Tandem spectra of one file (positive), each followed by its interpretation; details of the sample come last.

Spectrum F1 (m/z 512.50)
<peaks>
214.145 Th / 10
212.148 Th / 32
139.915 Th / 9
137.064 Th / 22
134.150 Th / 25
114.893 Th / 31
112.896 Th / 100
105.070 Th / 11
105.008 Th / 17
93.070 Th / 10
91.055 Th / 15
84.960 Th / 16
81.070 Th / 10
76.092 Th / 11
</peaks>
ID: Reads as inorganic or metal-containing ion. A better scan would help confirm this. Elutes at 6.4 min.

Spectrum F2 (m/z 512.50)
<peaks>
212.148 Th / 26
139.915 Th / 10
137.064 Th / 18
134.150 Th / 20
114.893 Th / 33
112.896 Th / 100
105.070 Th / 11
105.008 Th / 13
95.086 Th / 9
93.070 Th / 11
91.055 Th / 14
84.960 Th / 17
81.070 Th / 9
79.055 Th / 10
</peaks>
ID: Reads as inorganic or metal-containing ion. A better scan would help confirm this. Elutes at 6.4 min.

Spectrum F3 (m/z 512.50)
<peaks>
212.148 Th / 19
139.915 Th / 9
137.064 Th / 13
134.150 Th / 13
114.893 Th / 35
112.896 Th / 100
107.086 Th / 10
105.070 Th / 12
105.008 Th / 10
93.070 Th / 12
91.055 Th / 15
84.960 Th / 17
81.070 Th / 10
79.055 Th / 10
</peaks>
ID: Reads as inorganic or metal-containing ion. A better scan would help confirm this. Elutes at 6.4 min.

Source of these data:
Species named by the depositors: Water
Preparation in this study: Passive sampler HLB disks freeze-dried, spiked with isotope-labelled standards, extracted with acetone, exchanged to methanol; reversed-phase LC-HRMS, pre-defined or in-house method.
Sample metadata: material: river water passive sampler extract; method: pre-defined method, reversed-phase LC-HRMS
Keywords: Network
